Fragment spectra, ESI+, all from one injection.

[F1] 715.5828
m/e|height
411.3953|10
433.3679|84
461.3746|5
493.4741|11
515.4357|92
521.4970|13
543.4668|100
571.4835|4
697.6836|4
The ion is C43H80NaO6+. This scan alone may not settle the call. tR 25.3 min.

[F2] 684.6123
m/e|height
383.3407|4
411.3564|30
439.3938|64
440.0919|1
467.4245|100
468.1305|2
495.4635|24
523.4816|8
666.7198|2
Ion formula probably C41H82NO6+. Much of the strong signal is not assigned to this ion. tR 25.4 min.

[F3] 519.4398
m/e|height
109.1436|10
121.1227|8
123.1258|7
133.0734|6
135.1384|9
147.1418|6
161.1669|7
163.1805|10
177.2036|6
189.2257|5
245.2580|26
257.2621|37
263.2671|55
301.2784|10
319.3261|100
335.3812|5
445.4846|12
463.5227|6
The ion is C33H59O4+. This scan alone may not settle the call. tR 25.4 min.

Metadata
Organism: Homo sapiens
MS platform: LTQ Velos ETD
Preparation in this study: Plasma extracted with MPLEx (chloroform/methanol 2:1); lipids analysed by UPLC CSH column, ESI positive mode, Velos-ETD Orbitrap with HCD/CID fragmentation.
Method: LC-MS/MS lipidomics, positive mode
Material: blood plasma
Dataset: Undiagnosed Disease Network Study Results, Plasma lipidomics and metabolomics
